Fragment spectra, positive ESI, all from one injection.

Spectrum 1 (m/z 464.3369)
461.321 (4), 447.315 (8), 282.251 (25), 281.249 (100, C18H33O2+), 281.101 (4), 267.230 (17, C17H31O2+), 225.041 (4), 219.210 (5, C16H27+), 211.093 (9, C11H15O4+), 193.128 (4), 175.111 (7, C12H15O+), 163.075 (15, C10H11O2+), 158.964 (4), 150.066 (7), 149.060 (94, C9H9O2+), 145.098 (4), 106.035 (11), 105.033 (30, C7H5O+)
Annotation: Best ion formula, uncertain: C27H46NO5+. This ion alone may not settle the call. Eluted at 8.4 min.

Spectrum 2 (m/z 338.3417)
338.343 (100, C22H44NO+ (precursor)), 322.313 (22), 321.315 (66, C22H41O+ loss of NH3), 304.307 (15), 303.303 (17, C22H39+ loss of H2O + NH3), 299.294 (28), 268.262 (13, C17H34NO+ loss of C5H10), 254.246 (18, C16H32NO+ loss of C6H12), 240.237 (12), 226.214 (12, C14H28NO+), 212.203 (12), 207.219 (13), 149.132 (13, C11H17+), 139.146 (15, C10H19+), 135.120 (12), 121.100 (18, C9H13+), 111.119 (11), 95.089 (19)
Annotation: Ion formula C22H44NO+; adduct and structure open. Eluted at 8.4 min.

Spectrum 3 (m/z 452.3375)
433.259 (5), 391.065 (4), 366.131 (4), 354.306 (5), 353.305 (22, C22H41O3+ loss of C4H5NO2), 270.249 (18), 269.248 (100, C17H33O2+), 255.231 (27, C16H31O2+), 239.147 (4), 211.020 (4), 163.110 (4), 163.074 (13, C10H11O2+), 150.062 (12), 149.060 (54, C9H9O2+), 139.118 (4), 134.094 (4), 109.100 (4, C8H13+), 105.033 (18, C7H5O+)
Annotation: C26H46NO5+; most likely C26H42O5 as [M+NH4]+. No structure assigned. Eluted at 8.5 min.
Possible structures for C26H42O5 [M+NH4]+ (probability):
CCCCCCCCCCCCCCC(=O)OCCOCCOC(=O)c1ccccc1 (in silico) 0.08
CCCCCCCCCCCCCC(=O)OCC(C)OCCOC(=O)c1ccccc1 (in silico) 0.03
none of these 0.89

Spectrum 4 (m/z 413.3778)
413.375 (100, C29H49O+ (precursor)), 411.359 (43), 396.370 (31), 395.367 (86, C29H47+ loss of H2O), 353.312 (11), 255.210 (14, C19H27+), 191.142 (10, C13H19O+), 177.128 (19, C12H17O+), 173.130 (15, C13H17+), 160.082 (10), 159.116 (11, C12H15+), 151.150 (11), 145.099 (18, C11H13+), 144.093 (9), 141.090 (9), 133.102 (17), 131.086 (9, C10H11+), 105.068 (21, C8H9+)
Annotation: Best ion formula, uncertain: C29H49O+. Eluted at 8.4 min.

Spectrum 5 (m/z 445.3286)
445.329 (100, C26H46NaO4+ (precursor)), 443.281 (2), 425.356 (3), 282.333 (3), 282.250 (3), 281.248 (11, C18H33O2+), 267.233 (4, C17H31O2+), 219.211 (2, C16H27+), 214.023 (2), 209.199 (2), 185.061 (2), 163.072 (5, C8H12NaO2+), 149.060 (12, C9H9O2+), 142.096 (2), 130.999 (2), 124.101 (2), 105.032 (3), 91.055 (2, C7H7+)
Annotation: Best ion formula, uncertain: C26H46NaO4+. This ion alone may not settle the call. Eluted at 8.4 min.

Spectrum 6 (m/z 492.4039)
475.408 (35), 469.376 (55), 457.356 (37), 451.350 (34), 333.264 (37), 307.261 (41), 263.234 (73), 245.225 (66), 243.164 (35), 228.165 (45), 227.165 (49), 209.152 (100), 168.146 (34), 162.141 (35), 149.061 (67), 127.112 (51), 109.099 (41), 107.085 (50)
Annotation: Best ion formula, uncertain: C30H54NO4+. This ion alone may not settle the call. Much of the strong signal is not assigned to this ion. Eluted at 8.6 min.

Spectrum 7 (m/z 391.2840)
337.097 (5), 275.281 (5), 270.247 (5), 255.232 (17, C16H31O2+), 247.208 (5), 217.197 (5), 168.038 (9), 167.037 (15), 152.992 (5), 150.023 (12), 149.023 (100, C8H5O3+), 139.111 (5, C9H15O+), 130.076 (5), 121.028 (19, C7H5O2+), 117.073 (5), 113.128 (5), 111.046 (6), 105.071 (10)
Annotation: C24H39O4+; most likely C24H38O4 as [M+H]+. No structure assigned. Eluted at 8.5 min.
Possible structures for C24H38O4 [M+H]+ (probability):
2-hexadecoxycarbonylbenzoic acid, CCCCCCCCCCCCCCCCOC(=O)c1ccccc1C(=O)O 0.05
Dioctyl Phthalate, CCCCCCCCOC(=O)c1ccccc1C(=O)OCCCCCCCC 0.04
1-O-octyl 2-O-(2-propylpentyl) benzene-1,2-dicarboxylate, CCCCCCCCOC(=O)c1ccccc1C(=O)OCC(CCC)CCC 0.04
none of these 0.87

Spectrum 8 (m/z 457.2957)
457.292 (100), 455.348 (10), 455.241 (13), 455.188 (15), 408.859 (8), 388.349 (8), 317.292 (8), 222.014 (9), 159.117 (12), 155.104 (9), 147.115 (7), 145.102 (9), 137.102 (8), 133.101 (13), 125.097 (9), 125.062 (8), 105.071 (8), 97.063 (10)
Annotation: Best ion formula, uncertain: C26H42NaO5+. This ion alone may not settle the call. Eluted at 8.5 min.

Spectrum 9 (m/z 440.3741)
427.230 (8), 423.345 (9, C26H47O4+ loss of NH3), 406.337 (10), 405.337 (25, C26H45O3+ loss of H2O + NH3), 391.223 (9), 283.263 (9, C18H35O2+), 283.206 (7), 265.253 (16, C18H33O+), 159.106 (8), 158.108 (7), 142.094 (20), 141.091 (100, C8H13O2+), 141.050 (8), 135.116 (7, C10H15+), 133.101 (7, C10H13+), 123.079 (40, C8H11O+), 119.083 (12, C9H11+), 97.063 (17, C6H9O+)
Annotation: Best ion formula, uncertain: C26H50NO4+. Eluted at 8.4 min.

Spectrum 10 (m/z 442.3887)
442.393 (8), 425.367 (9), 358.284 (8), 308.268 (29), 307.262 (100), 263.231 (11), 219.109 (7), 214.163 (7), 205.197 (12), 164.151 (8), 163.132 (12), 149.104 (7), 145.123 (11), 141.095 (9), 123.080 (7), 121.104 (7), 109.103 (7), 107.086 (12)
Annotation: Best ion formula, uncertain: C26H52NO4+. A better scan would help confirm this. Much of the strong signal is not assigned to this ion. Eluted at 8.8 min.

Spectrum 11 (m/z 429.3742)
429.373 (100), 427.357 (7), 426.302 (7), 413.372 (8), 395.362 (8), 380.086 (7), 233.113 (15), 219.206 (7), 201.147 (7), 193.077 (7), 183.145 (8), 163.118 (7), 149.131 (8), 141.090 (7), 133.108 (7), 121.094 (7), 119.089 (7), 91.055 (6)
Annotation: Best ion formula, uncertain: C29H49O2+. A better scan would help confirm this. Eluted at 8.7 min.

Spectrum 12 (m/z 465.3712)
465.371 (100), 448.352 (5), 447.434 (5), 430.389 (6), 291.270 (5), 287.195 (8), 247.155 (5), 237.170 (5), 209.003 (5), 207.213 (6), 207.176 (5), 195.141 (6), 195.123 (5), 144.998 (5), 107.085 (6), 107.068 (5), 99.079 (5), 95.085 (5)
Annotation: Best ion formula, uncertain: C30H50NaO2+. This ion alone may not settle the call. Eluted at 8.6 min.

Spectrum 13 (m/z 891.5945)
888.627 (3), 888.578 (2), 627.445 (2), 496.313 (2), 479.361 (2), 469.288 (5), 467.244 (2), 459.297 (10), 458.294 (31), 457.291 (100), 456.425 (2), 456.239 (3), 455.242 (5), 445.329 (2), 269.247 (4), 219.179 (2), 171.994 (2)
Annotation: C52H84NaO10+; most likely C26H42O5 as [2M+Na]+. No structure assigned. This ion alone may not settle the call. Eluted at 8.5 min.

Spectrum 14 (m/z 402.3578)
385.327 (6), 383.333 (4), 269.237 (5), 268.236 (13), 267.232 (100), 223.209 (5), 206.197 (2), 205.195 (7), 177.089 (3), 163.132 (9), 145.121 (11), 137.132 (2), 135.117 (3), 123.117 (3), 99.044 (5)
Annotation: C23H48NO4+; most likely C23H44O4 as [M+NH4]+. No structure assigned. Much of the strong signal is not assigned to this ion. Eluted at 8.5 min.

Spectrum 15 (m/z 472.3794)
470.296 (15), 383.295 (53, C26H39O2+ loss of C4H11NO), 324.297 (11), 315.230 (23, C21H31O2+), 247.168 (22, C16H23O2+), 229.158 (15, C16H21O+), 189.124 (24, C13H17O+), 179.106 (100, C11H15O2+), 139.111 (12, C9H15O+), 135.115 (15, C10H15+), 135.079 (14, C9H11O+), 121.099 (17, C9H13+), 121.066 (21), 119.085 (15, C9H11+), 109.101 (15, C8H13+), 109.065 (46, C7H9O+), 107.087 (15, C8H11+), 97.065 (12, C6H9O+)
Annotation: Best ion formula, uncertain: C30H50NO3+. Eluted at 8.6 min.

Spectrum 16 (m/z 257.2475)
257.248 (16, C16H33O2+ (precursor)), 247.223 (26), 241.217 (7, C15H29O2+ loss of CH4), 239.125 (8), 230.218 (18), 229.215 (100, C14H29O2+ loss of C2H4), 167.137 (7), 163.074 (13), 153.126 (9), 139.111 (9, C9H15O+), 135.114 (14), 133.090 (7), 131.108 (9), 125.095 (8, C8H13O+), 117.090 (12, C6H13O2+), 111.118 (12, C8H15+), 111.082 (7), 103.073 (17, C5H11O2+)
Annotation: Tentatively Ethyl myristate, CCCCCCCCCCCCCC(=O)OCC or a related isomer (C16H32O2, [M+H]+). Eluted at 8.3 min.
Possible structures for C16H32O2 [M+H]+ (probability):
Ethyl myristate, CCCCCCCCCCCCCC(=O)OCC 0.35
Methyl pentadecanoate, CCCCCCCCCCCCCCC(=O)OC 0.06
none of these 0.59

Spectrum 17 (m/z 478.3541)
461.320 (18, C28H45O5+ loss of NH3), 459.302 (17), 441.367 (11), 437.328 (11, C26H45O5+ loss of C2H3N), 317.257 (8), 296.266 (24), 295.264 (100, C19H35O2+), 283.251 (11), 282.254 (8), 281.247 (50, C18H33O2+), 251.236 (25, C17H31O+), 164.076 (7), 163.073 (50, C10H11O2+), 150.062 (11), 149.058 (63, C9H9O2+), 123.040 (8), 105.033 (21, C7H5O+), 101.060 (8, C5H9O2+)
Annotation: Best ion formula, uncertain: C28H48NO5+. Eluted at 8.6 min.

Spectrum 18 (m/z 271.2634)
271.260 (19, C17H35O2+ (precursor)), 269.248 (11), 262.247 (5), 261.243 (6), 249.867 (4), 245.234 (4), 244.234 (17), 243.232 (100, C15H31O2+ loss of C2H4), 188.171 (4), 181.159 (4), 173.147 (8), 157.915 (4), 139.111 (4), 125.097 (4, C8H13O+), 117.093 (6), 109.102 (4), 103.077 (15), 101.061 (4)
Annotation: C17H35O2+; most likely C17H34O2 as [M+H]+. No structure assigned. Eluted at 8.6 min.
Possible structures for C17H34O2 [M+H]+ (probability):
Ethyl pentadecanoate, CCCCCCCCCCCCCCC(=O)OCC 0.30
none of these 0.70

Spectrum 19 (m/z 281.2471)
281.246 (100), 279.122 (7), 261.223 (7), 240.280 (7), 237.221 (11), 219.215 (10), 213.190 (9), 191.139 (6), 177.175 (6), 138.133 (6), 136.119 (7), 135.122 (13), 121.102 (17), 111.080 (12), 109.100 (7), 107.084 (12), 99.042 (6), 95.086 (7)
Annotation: Best ion formula, uncertain: C18H33O2+. Eluted at 8.7 min.

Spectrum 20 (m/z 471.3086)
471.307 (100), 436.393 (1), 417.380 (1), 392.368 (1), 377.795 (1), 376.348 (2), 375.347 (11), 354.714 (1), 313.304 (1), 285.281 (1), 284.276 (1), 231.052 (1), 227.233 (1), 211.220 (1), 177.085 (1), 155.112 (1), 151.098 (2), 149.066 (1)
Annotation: Ion formula C27H44NaO5+; adduct and structure open. This ion alone may not settle the call. Eluted at 8.7 min.

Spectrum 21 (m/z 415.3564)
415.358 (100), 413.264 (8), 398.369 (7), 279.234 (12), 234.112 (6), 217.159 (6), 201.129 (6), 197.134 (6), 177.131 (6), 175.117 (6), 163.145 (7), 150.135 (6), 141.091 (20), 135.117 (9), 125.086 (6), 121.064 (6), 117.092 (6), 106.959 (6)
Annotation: Best ion formula, uncertain: C28H47O2+. A better scan would help confirm this. Eluted at 8.4 min.

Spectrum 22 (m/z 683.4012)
681.526 (14), 604.443 (40), 603.445 (100, C31H64NaO9+ loss of SO3), 600.504 (13), 598.487 (16), 366.137 (13), 361.241 (13, C19H37O4S+), 361.173 (9), 337.105 (9), 336.068 (9), 333.264 (8, C18H37O5+), 333.198 (9), 243.173 (9), 243.151 (8), 236.094 (12), 178.100 (9), 173.130 (9), 172.117 (8)
Annotation: C31H64NaO12S+; most likely C31H64O12S as [M+Na]+. No structure assigned. A better scan would help confirm this. Eluted at 8.4 min.
Possible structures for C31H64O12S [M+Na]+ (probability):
CCCCCCCCCCCCCCCOCCOCCOCCOCCOCCOCCOCCOCCOS(=O)(=O)O (in silico) 0.13
none of these 0.87

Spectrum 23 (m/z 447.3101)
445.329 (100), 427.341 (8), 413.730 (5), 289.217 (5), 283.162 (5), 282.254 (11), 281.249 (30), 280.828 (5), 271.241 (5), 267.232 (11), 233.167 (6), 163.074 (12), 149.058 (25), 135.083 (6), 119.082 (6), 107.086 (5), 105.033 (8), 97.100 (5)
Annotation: Best ion formula, uncertain: C27H43O5+. A better scan would help confirm this. Eluted at 8.4 min.

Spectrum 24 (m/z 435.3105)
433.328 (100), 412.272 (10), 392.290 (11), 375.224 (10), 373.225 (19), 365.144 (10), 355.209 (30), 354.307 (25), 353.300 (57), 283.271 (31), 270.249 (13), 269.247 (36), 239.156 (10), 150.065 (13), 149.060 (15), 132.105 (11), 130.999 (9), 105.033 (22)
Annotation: Ion formula C26H43O5+; adduct and structure open. A better scan would help confirm this. Much of the strong signal is not assigned to this ion. Eluted at 8.5 min.

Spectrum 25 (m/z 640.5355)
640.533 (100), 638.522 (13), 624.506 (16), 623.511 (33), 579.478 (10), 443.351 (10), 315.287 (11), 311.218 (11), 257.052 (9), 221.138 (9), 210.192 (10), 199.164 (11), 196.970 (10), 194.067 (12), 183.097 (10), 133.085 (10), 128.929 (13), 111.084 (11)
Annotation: Best ion formula, uncertain: C34H74NO9+. A better scan would help confirm this. Eluted at 8.6 min.

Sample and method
Sample origin: Homo sapiens
MS platform: maXis
This injection: material: skin swab
Project: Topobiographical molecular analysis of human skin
